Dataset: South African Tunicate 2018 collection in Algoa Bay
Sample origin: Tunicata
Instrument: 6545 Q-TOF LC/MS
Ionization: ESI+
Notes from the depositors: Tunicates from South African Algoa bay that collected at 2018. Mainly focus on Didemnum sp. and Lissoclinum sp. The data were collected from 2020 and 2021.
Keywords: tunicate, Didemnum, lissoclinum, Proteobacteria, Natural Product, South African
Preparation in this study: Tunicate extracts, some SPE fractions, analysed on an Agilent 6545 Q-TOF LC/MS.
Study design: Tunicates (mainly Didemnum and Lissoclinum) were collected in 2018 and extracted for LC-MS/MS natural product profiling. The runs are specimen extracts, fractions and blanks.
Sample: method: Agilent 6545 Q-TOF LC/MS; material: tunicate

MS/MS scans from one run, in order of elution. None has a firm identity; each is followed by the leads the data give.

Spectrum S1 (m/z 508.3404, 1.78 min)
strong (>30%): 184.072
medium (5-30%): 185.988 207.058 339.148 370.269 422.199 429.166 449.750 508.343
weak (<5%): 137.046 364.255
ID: Tentatively the lipid LPC 17:1 (C25H50NO7P, [M+H]+).
Assigned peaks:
- 184.072 C5H15NO4P+
- 508.343 C25H51NO7P+ precursor

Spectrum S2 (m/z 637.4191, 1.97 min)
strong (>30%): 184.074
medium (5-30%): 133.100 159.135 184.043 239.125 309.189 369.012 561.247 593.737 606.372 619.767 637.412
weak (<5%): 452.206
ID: Ion formula C31H62N2O9P+; adduct and structure open. This scan alone may not settle the call.

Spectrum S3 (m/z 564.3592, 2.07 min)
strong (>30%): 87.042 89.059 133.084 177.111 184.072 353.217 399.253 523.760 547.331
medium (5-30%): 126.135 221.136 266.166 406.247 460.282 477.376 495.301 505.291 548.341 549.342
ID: Precursor loses NH3 to 547.331. Fragments with one fitting formula: 89.059 C4H9O2+. Commonly read as 89.059 (polyethylene glycol unit), though other structures fit. Formula: undetermined. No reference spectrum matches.

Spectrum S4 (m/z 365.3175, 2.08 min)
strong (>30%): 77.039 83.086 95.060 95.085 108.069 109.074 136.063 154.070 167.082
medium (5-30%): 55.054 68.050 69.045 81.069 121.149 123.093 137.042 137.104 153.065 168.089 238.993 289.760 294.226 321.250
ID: Ion formula probably C22H41N2O2+. This scan alone may not settle the call.
Assigned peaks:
- 55.054 C4H7+
- 68.050 C4H6N+
- 69.045 C3H5N2+
- 77.039 C6H5+
- 83.086 C6H11+
- 95.060 C5H7N2+
- 95.085 C7H11+
- 136.063 C7H8N2O+•
- 153.065 C7H9N2O2+
- 167.082 C8H11N2O2+

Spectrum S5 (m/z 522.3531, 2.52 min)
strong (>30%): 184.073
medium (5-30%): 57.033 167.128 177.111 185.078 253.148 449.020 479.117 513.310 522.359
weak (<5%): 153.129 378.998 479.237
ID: Ion formula probably C26H53NO7P+.
Assigned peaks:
- 57.033 C3H5O+
- 184.073 C5H15NO4P+
- 522.359 C26H53NO7P+ precursor

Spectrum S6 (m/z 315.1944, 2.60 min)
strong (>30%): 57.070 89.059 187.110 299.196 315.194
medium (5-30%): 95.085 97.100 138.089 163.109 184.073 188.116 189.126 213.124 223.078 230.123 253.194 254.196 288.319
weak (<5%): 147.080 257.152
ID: Ion formula C20H27O3+; adduct and structure open. This scan alone may not settle the call. Much of the strong signal is not assigned to this ion.

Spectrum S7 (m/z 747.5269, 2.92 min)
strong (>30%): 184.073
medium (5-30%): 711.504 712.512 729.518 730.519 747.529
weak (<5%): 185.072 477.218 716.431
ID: Ion formula probably C39H76N2O9P+. This scan alone may not settle the call.
Assigned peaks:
- 184.073 C5H15NO4P+
- 711.504 C39H72N2O7P+ (loss of 2 H2O)
- 729.518 C39H74N2O8P+ (loss of H2O)
- 747.529 C39H76N2O9P+ precursor

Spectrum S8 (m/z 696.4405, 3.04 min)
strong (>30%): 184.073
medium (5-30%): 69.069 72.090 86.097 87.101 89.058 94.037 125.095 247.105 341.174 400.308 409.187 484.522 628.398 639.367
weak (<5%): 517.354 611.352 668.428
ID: Fragments with one fitting formula: 86.097 C5H12N+, 69.069 C5H9+. Formula: undetermined. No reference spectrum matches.

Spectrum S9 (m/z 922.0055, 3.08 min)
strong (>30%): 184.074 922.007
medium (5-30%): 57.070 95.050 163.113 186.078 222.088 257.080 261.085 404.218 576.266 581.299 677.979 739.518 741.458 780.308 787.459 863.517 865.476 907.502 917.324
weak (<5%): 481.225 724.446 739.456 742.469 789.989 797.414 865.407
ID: Fragments with one fitting formula: 95.050 C6H7O+, 57.070 C4H9+. Formula: undetermined. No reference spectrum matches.

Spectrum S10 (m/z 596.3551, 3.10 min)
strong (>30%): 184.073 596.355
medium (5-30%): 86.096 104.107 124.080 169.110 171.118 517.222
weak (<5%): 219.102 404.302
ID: Probably PC 20:1;O2, C28H54NO10P, as [M+H]+. This scan alone may not settle the call.
Assigned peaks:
- 86.096 C5H12N+
- 104.107 C5H14NO+
- 184.073 C5H15NO4P+
- 219.102 C13H15O3+
- 404.302 C21H42NO6+
- 596.355 C28H55NO10P+ precursor

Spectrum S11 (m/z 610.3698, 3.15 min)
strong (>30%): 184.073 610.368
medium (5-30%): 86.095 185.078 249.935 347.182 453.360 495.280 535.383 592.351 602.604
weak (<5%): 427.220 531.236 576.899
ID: Tentatively the lipid PC 21:1;O2 (C29H56NO10P, [M+H]+). This scan alone may not settle the call.
Assigned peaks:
- 184.073 C5H15NO4P+
- 347.182 C13H32O8P+
- 453.360 C27H49O5+
- 610.368 C29H57NO10P+ precursor

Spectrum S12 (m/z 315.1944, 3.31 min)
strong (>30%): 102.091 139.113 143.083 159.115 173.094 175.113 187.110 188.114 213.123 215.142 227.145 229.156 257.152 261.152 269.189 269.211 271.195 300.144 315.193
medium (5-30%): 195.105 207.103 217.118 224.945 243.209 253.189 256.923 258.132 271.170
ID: Ion formula C20H27O3+; adduct and structure open. This scan alone may not settle the call. Much of the strong signal is not assigned to this ion.

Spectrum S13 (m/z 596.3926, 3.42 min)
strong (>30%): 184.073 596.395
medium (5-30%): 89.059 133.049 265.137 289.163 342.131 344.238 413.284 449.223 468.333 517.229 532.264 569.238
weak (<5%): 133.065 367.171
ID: Ion formula probably C29H59NO9P+.
Assigned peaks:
- 89.059 C4H9O2+
- 133.049 C5H9O4+
- 133.065 C9H9O+
- 184.073 C5H15NO4P+
- 289.163 C14H25O6+
- 342.131 C12H25NO8P+
- 468.333 C26H46NO6+
- 596.395 C29H59NO9P+ precursor

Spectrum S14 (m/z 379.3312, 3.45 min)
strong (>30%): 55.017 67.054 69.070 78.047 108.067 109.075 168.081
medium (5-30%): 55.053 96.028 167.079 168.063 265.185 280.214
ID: Fragments with one fitting formula: 69.070 C5H9+, 67.054 C5H7+. Formula: undetermined. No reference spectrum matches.

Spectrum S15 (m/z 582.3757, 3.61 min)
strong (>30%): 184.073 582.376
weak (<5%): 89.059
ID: Ion formula probably C28H57NO9P+.
Assigned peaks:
- 89.059 C4H9O2+
- 184.073 C5H15NO4P+
- 582.376 C28H57NO9P+ precursor

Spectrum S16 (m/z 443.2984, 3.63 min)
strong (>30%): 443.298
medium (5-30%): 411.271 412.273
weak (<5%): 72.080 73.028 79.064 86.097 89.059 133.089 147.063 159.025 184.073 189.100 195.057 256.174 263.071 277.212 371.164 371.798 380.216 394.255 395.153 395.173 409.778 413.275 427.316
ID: Precursor loses CH4O to 411.271. Fragments with one fitting formula: 89.059 C4H9O2+, 86.097 C5H12N+, 73.028 C3H5O2+, 72.080 C4H10N+. Formula: undetermined. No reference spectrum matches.

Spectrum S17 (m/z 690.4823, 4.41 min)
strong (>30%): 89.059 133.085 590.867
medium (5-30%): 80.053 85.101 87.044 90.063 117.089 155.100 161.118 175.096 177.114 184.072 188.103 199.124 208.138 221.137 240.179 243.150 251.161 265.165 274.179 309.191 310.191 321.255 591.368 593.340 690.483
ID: Fragments with one fitting formula: 89.059 C4H9O2+, 87.044 C4H7O2+, 85.101 C6H13+. Commonly read as 89.059 (polyethylene glycol unit), though other structures fit. Formula: undetermined. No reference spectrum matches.

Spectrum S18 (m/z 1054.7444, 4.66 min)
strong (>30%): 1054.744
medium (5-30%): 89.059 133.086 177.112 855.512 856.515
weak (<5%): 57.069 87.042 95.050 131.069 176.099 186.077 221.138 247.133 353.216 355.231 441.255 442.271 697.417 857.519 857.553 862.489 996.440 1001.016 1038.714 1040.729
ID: Fragments with one fitting formula: 95.050 C6H7O+, 89.059 C4H9O2+, 57.069 C4H9+. Commonly read as 89.059 (polyethylene glycol unit), though other structures fit. Formula: undetermined. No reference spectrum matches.

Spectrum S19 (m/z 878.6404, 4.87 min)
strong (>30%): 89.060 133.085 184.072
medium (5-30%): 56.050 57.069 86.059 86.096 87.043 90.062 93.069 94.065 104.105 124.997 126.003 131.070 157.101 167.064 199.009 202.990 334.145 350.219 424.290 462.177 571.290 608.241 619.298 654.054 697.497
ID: Fragments with one fitting formula: 157.101 C12H13+, 94.065 C6H8N+, 93.069 C7H9+, 89.060 C4H9O2+, 87.043 C4H7O2+, 86.096 C5H12N+, 86.059 C4H8NO+, 56.050 C3H6N+. Commonly read as 89.060 (polyethylene glycol unit), though other structures fit. Formula: undetermined. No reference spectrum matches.
